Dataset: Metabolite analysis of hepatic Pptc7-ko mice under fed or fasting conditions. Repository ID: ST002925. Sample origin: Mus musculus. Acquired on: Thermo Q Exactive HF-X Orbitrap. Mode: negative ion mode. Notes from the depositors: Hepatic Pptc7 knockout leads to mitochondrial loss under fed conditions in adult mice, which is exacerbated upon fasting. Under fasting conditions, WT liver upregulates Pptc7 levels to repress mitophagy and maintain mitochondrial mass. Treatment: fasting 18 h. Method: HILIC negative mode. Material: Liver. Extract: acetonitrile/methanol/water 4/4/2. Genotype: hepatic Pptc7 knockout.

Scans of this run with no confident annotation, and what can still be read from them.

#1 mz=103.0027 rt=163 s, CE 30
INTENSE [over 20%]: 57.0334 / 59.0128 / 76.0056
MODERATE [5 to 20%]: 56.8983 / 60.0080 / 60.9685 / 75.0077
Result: Losses from the precursor: CO to 75.0077, CO2 to 59.0128. Formula: undetermined. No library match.

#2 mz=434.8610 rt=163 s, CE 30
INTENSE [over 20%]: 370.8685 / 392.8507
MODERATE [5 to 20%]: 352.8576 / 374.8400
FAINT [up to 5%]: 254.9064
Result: Likely inorganic or metal-containing ion.

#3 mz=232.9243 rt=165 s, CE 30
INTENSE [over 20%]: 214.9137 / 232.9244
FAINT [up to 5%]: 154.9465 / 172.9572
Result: Likely inorganic or metal-containing ion.

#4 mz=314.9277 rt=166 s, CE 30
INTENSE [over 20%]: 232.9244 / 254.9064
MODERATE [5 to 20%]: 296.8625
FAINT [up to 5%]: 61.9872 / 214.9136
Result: Likely inorganic or metal-containing ion.

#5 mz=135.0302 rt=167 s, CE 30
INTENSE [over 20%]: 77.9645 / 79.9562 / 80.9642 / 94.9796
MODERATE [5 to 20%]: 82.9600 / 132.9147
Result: Best ion formula, uncertain: C4H7O5-. Another ion of the same compound would help confirm this. Some main peaks are unassigned, so the spectrum may be mixed.

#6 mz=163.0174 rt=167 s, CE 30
INTENSE [over 20%]: 79.9562 / 82.0288 [C4H4NO- (loss of H3NO2S)] / 106.9797 [C2H3O3S- (loss of C2H4N2)]
MODERATE [5 to 20%]: 66.0087 / 80.9158 / 80.9643 [HO3S- (loss of C4H6N2)] / 85.0396 [C3H5N2O- (loss of CH2O2S)] / 91.0390 [C3H7O3- (loss of CN2S)] / 92.0424 / 97.0397 [C4H5N2O- (loss of H2O2S)] / 124.0063 [C2H6NO3S- (loss of C2HN)] / 125.0346 / 139.0056 / 139.0503
Result: Likely formula C4H8N2O3S ([M-H]-, ion C4H7N2O3S-). This scan alone may not settle the call.
Possible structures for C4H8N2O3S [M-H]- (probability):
2-(cyanomethylamino)ethanesulfonic acid, N#CCNCCS(=O)(=O)O, p=0.42
not listed, p=0.58

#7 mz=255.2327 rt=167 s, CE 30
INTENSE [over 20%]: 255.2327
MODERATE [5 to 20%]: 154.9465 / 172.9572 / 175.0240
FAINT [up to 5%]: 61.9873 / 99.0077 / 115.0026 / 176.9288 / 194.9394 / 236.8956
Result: Formula: undetermined. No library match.

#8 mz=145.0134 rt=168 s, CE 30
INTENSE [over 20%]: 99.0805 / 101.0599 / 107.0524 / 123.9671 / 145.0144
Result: Best ion formula, uncertain: C5H5O5-. This scan alone may not settle the call.
